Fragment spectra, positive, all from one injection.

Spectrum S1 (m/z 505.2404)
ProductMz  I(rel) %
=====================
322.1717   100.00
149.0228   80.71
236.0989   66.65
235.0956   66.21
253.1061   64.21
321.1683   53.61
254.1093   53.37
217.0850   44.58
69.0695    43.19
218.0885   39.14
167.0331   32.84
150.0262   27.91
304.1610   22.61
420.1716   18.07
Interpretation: Best ion formula, uncertain: C27H37O9+. Eluted at 17.0 min.
Assigned peaks: 69.0695 = C5H9+; 149.0228 = C8H5O3+; 167.0331 = C8H7O4+; 217.0850 = C13H13O3+; 235.0956 = C13H15O4+; 253.1061 = C13H17O5+; 321.1683 = C18H25O5+

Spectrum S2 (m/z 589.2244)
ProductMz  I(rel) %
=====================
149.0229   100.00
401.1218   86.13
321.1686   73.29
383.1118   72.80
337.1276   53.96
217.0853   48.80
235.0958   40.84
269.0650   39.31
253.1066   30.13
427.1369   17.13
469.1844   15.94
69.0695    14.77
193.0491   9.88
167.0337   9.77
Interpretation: C30H37O12+; most likely C30H36O12 as [M+H]+. No structure assigned. Eluted at 17.0 min.
Assigned peaks: 69.0695 = C5H9+; 149.0229 = C8H5O3+; 167.0337 = C8H7O4+; 193.0491 = C10H9O4+; 217.0853 = C13H13O3+; 235.0958 = C13H15O4+; 253.1066 = C13H17O5+; 269.0650 = C12H13O7+; 321.1686 = C18H25O5+; 337.1276 = C17H21O7+; 383.1118 = C21H19O7+; 401.1218 = C21H21O8+; 427.1369 = C23H23O8+; 469.1844 = C26H29O8+

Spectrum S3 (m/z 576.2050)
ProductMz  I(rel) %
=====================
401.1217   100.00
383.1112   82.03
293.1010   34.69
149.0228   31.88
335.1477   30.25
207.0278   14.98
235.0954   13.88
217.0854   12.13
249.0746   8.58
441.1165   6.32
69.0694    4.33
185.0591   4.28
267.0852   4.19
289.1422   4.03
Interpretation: C28H34NO12+; most likely C28H30O12 as [M+NH4]+. No structure assigned. Eluted at 16.9 min.
Assigned peaks: 69.0694 = C5H9+; 149.0228 = C8H5O3+; 185.0591 = C12H9O2+; 207.0278 = C10H7O5+; 217.0854 = C13H13O3+; 235.0954 = C13H15O4+; 249.0746 = C13H13O5+; 267.0852 = C13H15O6+; 289.1422 = C17H21O4+; 293.1010 = C15H17O6+; 335.1477 = C18H23O6+; 383.1112 = C21H19O7+; 401.1217 = C21H21O8+; 441.1165 = C23H21O9+

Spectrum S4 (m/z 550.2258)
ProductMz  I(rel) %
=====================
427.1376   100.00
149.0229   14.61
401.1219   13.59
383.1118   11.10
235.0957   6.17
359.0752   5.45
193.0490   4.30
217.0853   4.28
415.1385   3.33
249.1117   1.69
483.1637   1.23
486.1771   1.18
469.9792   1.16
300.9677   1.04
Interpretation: C27H36NO11+; most likely C27H32O11 as [M+NH4]+. No structure assigned. Much of the strong signal is not assigned to this ion. Eluted at 16.9 min.

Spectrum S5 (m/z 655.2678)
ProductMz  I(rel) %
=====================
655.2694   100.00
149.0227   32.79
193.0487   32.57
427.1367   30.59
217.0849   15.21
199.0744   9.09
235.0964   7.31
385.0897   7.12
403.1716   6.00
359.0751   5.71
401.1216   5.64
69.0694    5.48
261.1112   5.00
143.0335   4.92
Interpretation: Best ion formula, uncertain: C33H44NaO12+. This scan alone may not settle the call. Eluted at 17.2 min.
Assigned peaks: 69.0694 = C5H9+; 143.0335 = C6H7O4+; 149.0227 = C8H5O3+; 193.0487 = C10H9O4+; 199.0744 = C13H11O2+; 217.0849 = C13H13O3+; 235.0964 = C13H15O4+; 261.1112 = C15H17O4+; 359.0751 = C18H15O8+; 385.0897 = C20H17O8+; 401.1216 = C21H21O8+; 403.1716 = C20H28NaO7+; 427.1367 = C23H23O8+; 655.2694 = precursor

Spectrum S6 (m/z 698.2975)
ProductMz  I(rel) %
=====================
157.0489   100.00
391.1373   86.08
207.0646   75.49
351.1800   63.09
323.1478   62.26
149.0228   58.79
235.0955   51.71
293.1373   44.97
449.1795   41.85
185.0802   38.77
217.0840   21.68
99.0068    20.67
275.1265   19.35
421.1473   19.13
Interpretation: C33H48NO15+; most likely C33H44O15 as [M+NH4]+. No structure assigned. Eluted at 17.1 min.
Assigned peaks: 99.0068 = C4H3O3+; 149.0228 = C8H5O3+; 157.0489 = C7H9O4+; 185.0802 = C9H13O4+; 207.0646 = C11H11O4+; 235.0955 = C13H15O4+; 275.1265 = C16H19O4+; 293.1373 = C16H21O5+; 323.1478 = C17H23O6+; 391.1373 = C20H23O8+; 421.1473 = C21H25O9+; 449.1795 = C23H29O9+

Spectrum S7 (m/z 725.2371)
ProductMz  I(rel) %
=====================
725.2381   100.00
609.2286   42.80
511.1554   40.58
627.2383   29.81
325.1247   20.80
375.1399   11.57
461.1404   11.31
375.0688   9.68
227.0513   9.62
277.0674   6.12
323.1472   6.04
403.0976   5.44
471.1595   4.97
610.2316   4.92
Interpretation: C35H42NaO15+; most likely C35H42O15 as [M+Na]+. No structure assigned. Eluted at 17.1 min.
Assigned peaks: 227.0513 = C8H12NaO6+; 277.0674 = C12H14NaO6+; 323.1472 = C17H23O6+; 325.1247 = C14H22NaO7+; 375.0688 = C18H15O9+; 375.1399 = C18H24NaO7+; 403.0976 = C18H20NaO9+; 461.1404 = C21H26NaO10+; 471.1595 = C23H28NaO9+; 511.1554 = C25H28NaO10+; 609.2286 = C31H38NaO11+; 627.2383 = C31H40NaO12+ (loss of C4H2O3); 725.2381 = precursor

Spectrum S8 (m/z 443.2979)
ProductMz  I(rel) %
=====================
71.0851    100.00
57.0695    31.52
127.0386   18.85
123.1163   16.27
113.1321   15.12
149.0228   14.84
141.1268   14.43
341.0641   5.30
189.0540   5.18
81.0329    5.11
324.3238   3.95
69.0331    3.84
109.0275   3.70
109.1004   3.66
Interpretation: Best ion formula, uncertain: C24H43O7+. Eluted at 17.1 min.
Assigned peaks: 57.0695 = C4H9+; 71.0851 = C5H11+; 81.0329 = C5H5O+; 113.1321 = C8H17+; 123.1163 = C9H15+; 127.0386 = C6H7O3+; 141.1268 = C9H17O+; 149.0228 = C8H5O3+; 189.0540 = C11H9O3+

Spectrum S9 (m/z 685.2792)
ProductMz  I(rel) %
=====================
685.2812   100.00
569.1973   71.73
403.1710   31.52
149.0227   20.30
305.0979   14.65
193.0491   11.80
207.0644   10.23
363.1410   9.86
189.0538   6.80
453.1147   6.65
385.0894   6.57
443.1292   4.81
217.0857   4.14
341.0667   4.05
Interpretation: C34H46NaO13+; most likely C34H46O13 as [M+Na]+. No structure assigned. Eluted at 16.9 min.
Assigned peaks: 149.0227 = C8H5O3+; 189.0538 = C11H9O3+; 193.0491 = C10H9O4+; 207.0644 = C11H11O4+; 217.0857 = C13H13O3+; 305.0979 = C14H18NaO6+; 341.0667 = C9H18NaO12+; 363.1410 = C17H24NaO7+; 385.0894 = C20H17O8+; 403.1710 = C20H28NaO7+; 443.1292 = C21H24NaO9+; 453.1147 = C22H22NaO9+; 569.1973 = C28H34NaO11+; 685.2812 = precursor

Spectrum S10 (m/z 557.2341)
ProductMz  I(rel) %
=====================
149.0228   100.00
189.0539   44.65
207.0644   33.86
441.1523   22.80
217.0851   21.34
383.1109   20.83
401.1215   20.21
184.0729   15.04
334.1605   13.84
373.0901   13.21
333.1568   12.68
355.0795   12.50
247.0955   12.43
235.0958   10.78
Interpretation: Best ion formula, uncertain: C30H37O10+. Eluted at 17.2 min.
Assigned peaks: 149.0228 = C8H5O3+; 184.0729 = C9H12O4+•; 189.0539 = C11H9O3+; 207.0644 = C11H11O4+; 217.0851 = C13H13O3+; 235.0958 = C13H15O4+; 247.0955 = C14H15O4+; 355.0795 = C19H15O7+; 373.0901 = C19H17O8+; 383.1109 = C21H19O7+; 401.1215 = C21H21O8+; 441.1523 = C24H25O8+

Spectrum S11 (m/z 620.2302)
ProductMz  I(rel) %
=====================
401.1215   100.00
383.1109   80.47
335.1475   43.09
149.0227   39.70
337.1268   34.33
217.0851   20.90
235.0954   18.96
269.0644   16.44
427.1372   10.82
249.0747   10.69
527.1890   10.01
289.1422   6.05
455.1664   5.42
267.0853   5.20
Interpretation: C30H38NO13+; most likely C30H34O13 as [M+NH4]+. No structure assigned. Eluted at 16.7 min.
Assigned peaks: 149.0227 = C8H5O3+; 217.0851 = C13H13O3+; 235.0954 = C13H15O4+; 249.0747 = C13H13O5+; 267.0853 = C13H15O6+; 269.0644 = C12H13O7+; 289.1422 = C17H21O4+; 335.1475 = C18H23O6+; 337.1268 = C17H21O7+; 383.1109 = C21H19O7+; 401.1215 = C21H21O8+; 427.1372 = C23H23O8+; 527.1890 = C28H31O10+ (loss of C2H7NO3)

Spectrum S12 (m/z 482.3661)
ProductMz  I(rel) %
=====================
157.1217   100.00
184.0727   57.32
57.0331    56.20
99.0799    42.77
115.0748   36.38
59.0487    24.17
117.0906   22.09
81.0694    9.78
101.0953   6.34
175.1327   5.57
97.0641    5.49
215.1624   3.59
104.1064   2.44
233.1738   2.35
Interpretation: By mass alone: 157.1217 C9H17O2+, 117.0906 C6H13O2+, 115.0748 C6H11O2+, 101.0953 C6H13O+, 99.0799 C6H11O+, 97.0641 C6H9O+, 81.0694 C6H9+, 59.0487 C3H7O+, 57.0331 C3H5O+. Eluted at 16.7 min.

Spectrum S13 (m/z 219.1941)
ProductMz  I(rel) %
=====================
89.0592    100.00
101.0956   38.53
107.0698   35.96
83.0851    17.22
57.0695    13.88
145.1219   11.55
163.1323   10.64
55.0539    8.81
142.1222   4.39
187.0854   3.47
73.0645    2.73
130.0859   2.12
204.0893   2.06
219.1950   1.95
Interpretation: Likely 1-[2-(2-butoxyethoxy)ethoxy]butane, CCCCOCCOCCOCCCC (C12H26O3, [M+H]+). Likely class: Organooxygen compounds. Eluted at 16.3 min.
Candidates for C12H26O3 [M+H]+, with the chance of each: 1-[2-(2-butoxyethoxy)ethoxy]butane, CCCCOCCOCCOCCCC, p=72%; other, p=28%
Assigned peaks: 55.0539 = C4H7+; 57.0695 = C4H9+ (*CCCC); 83.0851 = C6H11+; 101.0956 = C6H13O+ (*CCOCCCC); 107.0698 = C4H11O3+; 145.1219 = C8H17O2+ (*CCOCCOCCCC); 163.1323 = C8H19O3+ (*OCCOCCOCCCC); 219.1950 = precursor

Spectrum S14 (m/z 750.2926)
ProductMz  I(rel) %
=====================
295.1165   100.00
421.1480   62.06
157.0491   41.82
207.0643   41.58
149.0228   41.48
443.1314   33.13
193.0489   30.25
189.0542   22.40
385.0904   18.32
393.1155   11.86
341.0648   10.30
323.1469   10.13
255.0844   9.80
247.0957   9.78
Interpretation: Best ion formula, uncertain: C34H49NNaO16+. This ion alone may not settle the call. Eluted at 16.8 min.
Assigned peaks: 149.0228 = C8H5O3+; 157.0491 = C7H9O4+; 189.0542 = C11H9O3+; 193.0489 = C10H9O4+; 207.0643 = C11H11O4+; 247.0957 = C14H15O4+; 295.1165 = C15H19O6+; 323.1469 = C17H23O6+; 341.0648 = C18H13O7+; 385.0904 = C20H17O8+; 393.1155 = C19H21O9+; 421.1480 = C21H25O9+; 443.1314 = C23H23O9+

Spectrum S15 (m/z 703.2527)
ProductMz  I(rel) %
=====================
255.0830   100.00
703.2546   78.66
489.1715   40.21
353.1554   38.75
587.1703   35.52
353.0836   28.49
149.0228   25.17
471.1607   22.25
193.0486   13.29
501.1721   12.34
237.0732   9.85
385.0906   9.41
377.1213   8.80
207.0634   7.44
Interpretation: C33H44NaO15+; most likely C33H44O15 as [M+Na]+. No structure assigned. Eluted at 17.2 min.
Assigned peaks: 149.0228 = C8H5O3+; 193.0486 = C10H9O4+; 207.0634 = C11H11O4+; 237.0732 = C10H14NaO5+; 255.0830 = C10H16NaO6+; 353.0836 = C14H18NaO9+; 353.1554 = C16H26NaO7+; 377.1213 = C19H21O8+; 385.0906 = C20H17O8+; 471.1607 = C23H28NaO9+; 489.1715 = C23H30NaO10+; 587.1703 = C27H32NaO13+; 703.2546 = precursor

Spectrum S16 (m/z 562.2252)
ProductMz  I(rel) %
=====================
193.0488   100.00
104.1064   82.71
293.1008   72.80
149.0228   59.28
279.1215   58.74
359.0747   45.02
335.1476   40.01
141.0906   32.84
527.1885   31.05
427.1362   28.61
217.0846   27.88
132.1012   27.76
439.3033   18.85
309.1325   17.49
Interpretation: Best ion formula, uncertain: C28H36NO11+. Eluted at 16.6 min.
Assigned peaks: 141.0906 = C8H13O2+; 149.0228 = C8H5O3+; 193.0488 = C10H9O4+; 217.0846 = C13H13O3+; 279.1215 = C15H19O5+; 293.1008 = C15H17O6+; 309.1325 = C16H21O6+; 335.1476 = C18H23O6+; 359.0747 = C18H15O8+; 427.1362 = C23H23O8+; 527.1885 = C28H31O10+ (loss of H2O + NH3)

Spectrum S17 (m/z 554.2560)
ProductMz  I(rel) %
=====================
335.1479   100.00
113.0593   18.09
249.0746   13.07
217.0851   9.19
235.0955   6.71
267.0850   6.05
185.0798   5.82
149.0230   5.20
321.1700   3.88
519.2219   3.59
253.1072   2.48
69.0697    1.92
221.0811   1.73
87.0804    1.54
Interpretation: C27H40NO11+; most likely C27H36O11 as [M+NH4]+. No structure assigned. Eluted at 16.8 min.
Assigned peaks: 113.0593 = C6H9O2+; 149.0230 = C8H5O3+; 185.0798 = C9H13O4+; 217.0851 = C13H13O3+; 235.0955 = C13H15O4+; 249.0746 = C13H13O5+; 267.0850 = C13H15O6+; 335.1479 = C18H23O6+

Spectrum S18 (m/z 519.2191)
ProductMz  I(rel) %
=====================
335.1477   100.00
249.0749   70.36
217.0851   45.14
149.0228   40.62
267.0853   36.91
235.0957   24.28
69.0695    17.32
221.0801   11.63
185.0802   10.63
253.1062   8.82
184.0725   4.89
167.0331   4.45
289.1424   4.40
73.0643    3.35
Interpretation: Formula candidates: C27H35O10+, score 0.89. Under C27H35O10+: main product ions: 335.1477 C18H23O6+, 289.1424 C17H21O4+, 267.0853 C13H15O6+, 253.1062 C13H17O5+, 249.0749 C13H13O5+, 235.0957 C13H15O4+, 221.0801 C12H13O4+, 217.0851 C13H13O3+, 185.0802 C9H13O4+, 167.0331 C8H7O4+, 149.0228 C8H5O3+, 69.0695 C5H9+. Eluted at 16.8 min.

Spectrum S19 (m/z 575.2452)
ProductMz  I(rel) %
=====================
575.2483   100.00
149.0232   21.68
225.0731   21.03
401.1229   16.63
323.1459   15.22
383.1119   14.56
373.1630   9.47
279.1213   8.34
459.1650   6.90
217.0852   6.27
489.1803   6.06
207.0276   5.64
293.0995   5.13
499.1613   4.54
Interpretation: Best ion formula, uncertain: C30H39O11+. This ion alone may not settle the call. Eluted at 16.6 min.

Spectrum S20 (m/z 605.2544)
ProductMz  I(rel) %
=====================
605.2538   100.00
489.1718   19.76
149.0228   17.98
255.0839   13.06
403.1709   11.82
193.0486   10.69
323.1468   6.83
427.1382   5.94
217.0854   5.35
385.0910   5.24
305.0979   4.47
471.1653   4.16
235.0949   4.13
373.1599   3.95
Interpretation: C29H42NaO12+; most likely C29H42O12 as [M+Na]+. No structure assigned. Eluted at 16.6 min.
Assigned peaks: 149.0228 = C8H5O3+; 193.0486 = C10H9O4+; 217.0854 = C13H13O3+; 235.0949 = C13H15O4+; 255.0839 = C10H16NaO6+; 305.0979 = C14H18NaO6+; 323.1468 = C17H23O6+; 373.1599 = C19H26NaO6+; 403.1709 = C20H28NaO7+; 489.1718 = C23H30NaO10+; 605.2538 = precursor

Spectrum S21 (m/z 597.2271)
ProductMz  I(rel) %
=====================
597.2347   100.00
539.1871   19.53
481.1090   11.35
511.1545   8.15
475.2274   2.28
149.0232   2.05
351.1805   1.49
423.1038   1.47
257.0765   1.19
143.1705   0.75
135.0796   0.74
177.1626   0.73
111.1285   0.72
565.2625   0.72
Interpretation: Unknown. Eluted at 16.7 min.

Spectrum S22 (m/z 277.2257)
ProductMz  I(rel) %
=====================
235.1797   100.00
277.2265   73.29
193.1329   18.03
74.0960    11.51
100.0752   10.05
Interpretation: Tentatively 3-[2,6-di(propan-2-yl)phenyl]-1,1-diethylurea, CCN(CC)C(=O)Nc1c(C(C)C)cccc1C(C)C (C17H28N2O, [M+H]+). Likely class: Benzene and substituted derivatives. Eluted at 16.4 min.
Candidates for C17H28N2O [M+H]+, with the chance of each: 3-[2,6-di(propan-2-yl)phenyl]-1,1-diethylurea, CCN(CC)C(=O)Nc1c(C(C)C)cccc1C(C)C, p=66%; other, p=34%
Assigned peaks: 74.0960 = C4H12N+; 100.0752 = C5H10NO+; 193.1329 = C11H17N2O+ (loss of C6H12); 235.1797 = C14H23N2O+ (loss of C3H6); 277.2265 = precursor

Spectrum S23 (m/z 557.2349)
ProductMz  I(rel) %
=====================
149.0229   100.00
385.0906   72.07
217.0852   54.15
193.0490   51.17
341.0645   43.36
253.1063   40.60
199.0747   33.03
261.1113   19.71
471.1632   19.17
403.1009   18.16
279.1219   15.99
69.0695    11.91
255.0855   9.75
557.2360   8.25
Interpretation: Best ion formula, uncertain: C30H37O10+. Eluted at 16.7 min.
Assigned peaks: 69.0695 = C5H9+; 149.0229 = C8H5O3+; 193.0490 = C10H9O4+; 199.0747 = C13H11O2+; 217.0852 = C13H13O3+; 253.1063 = C13H17O5+; 255.0855 = C12H15O6+; 261.1113 = C15H17O4+; 279.1219 = C15H19O5+; 341.0645 = C18H13O7+; 385.0906 = C20H17O8+; 403.1009 = C20H19O9+; 471.1632 = C25H27O9+ (loss of C5H10O); 557.2360 = precursor

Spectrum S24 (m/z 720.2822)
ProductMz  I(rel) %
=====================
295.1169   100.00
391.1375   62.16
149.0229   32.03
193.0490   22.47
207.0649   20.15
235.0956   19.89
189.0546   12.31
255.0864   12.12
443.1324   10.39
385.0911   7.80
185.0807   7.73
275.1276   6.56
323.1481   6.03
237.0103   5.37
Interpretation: C35H46NO15+; most likely C35H42O15 as [M+NH4]+. No structure assigned. Eluted at 16.7 min.
Assigned peaks: 149.0229 = C8H5O3+; 185.0807 = C9H13O4+; 189.0546 = C11H9O3+; 193.0490 = C10H9O4+; 207.0649 = C11H11O4+; 235.0956 = C13H15O4+; 275.1276 = C16H19O4+; 295.1169 = C15H19O6+; 323.1481 = C17H23O6+; 385.0911 = C20H17O8+; 391.1375 = C20H23O8+; 443.1324 = C23H23O9+

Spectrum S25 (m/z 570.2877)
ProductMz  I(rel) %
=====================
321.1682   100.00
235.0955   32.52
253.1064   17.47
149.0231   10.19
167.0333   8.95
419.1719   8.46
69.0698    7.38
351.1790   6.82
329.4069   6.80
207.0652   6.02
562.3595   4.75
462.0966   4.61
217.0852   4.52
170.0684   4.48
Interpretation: C28H44NO11+; most likely C28H40O11 as [M+NH4]+. No structure assigned. Eluted at 16.5 min.
Assigned peaks: 69.0698 = C5H9+; 149.0231 = C8H5O3+; 167.0333 = C8H7O4+; 207.0652 = C11H11O4+; 217.0852 = C13H13O3+; 235.0955 = C13H15O4+; 253.1064 = C13H17O5+; 321.1682 = C18H25O5+; 351.1790 = C19H27O6+

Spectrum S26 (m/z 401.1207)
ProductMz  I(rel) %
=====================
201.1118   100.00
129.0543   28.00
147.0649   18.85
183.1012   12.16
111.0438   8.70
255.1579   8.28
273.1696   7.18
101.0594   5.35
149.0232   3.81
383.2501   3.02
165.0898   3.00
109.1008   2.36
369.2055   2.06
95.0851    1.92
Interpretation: Best ion formula, uncertain: C21H21O8+. Eluted at 16.9 min.

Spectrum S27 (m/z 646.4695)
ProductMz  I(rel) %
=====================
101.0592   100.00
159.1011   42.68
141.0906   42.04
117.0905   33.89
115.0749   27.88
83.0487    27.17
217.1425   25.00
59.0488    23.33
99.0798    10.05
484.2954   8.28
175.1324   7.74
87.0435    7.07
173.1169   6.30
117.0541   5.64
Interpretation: Best ion formula, uncertain: C31H68NO12+. Eluted at 17.1 min.
Assigned peaks: 59.0488 = C3H7O+; 83.0487 = C5H7O+; 87.0435 = C4H7O2+; 99.0798 = C6H11O+; 101.0592 = C5H9O2+; 115.0749 = C6H11O2+; 117.0541 = C5H9O3+; 117.0905 = C6H13O2+; 141.0906 = C8H13O2+; 159.1011 = C8H15O3+; 173.1169 = C9H17O3+; 175.1324 = C9H19O3+; 217.1425 = C11H21O4+

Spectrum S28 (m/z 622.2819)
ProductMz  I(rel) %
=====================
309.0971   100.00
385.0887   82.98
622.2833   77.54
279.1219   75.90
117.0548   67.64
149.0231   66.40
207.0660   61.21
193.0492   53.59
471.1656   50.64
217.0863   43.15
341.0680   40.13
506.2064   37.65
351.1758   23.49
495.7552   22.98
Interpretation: The ion is C31H44NO12+. This scan alone may not settle the call. Eluted at 16.4 min.

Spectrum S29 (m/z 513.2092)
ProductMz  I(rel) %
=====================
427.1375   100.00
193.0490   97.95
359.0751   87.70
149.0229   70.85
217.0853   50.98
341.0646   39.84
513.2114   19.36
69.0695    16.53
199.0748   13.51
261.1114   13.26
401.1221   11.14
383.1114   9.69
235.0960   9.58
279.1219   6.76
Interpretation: Best ion formula, uncertain: C28H33O9+. Eluted at 16.9 min.
Assigned peaks: 69.0695 = C5H9+; 149.0229 = C8H5O3+; 193.0490 = C10H9O4+; 199.0748 = C13H11O2+; 217.0853 = C13H13O3+; 235.0960 = C13H15O4+; 261.1114 = C15H17O4+; 279.1219 = C15H19O5+; 341.0646 = C18H13O7+; 359.0751 = C18H15O8+; 383.1114 = C21H19O7+; 401.1221 = C21H21O8+; 427.1375 = C23H23O8+ (loss of C5H10O); 513.2114 = precursor

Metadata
Source given for the study: environmental samples
Mass spectrometer: LTQ Orbitrap Elite
Sample: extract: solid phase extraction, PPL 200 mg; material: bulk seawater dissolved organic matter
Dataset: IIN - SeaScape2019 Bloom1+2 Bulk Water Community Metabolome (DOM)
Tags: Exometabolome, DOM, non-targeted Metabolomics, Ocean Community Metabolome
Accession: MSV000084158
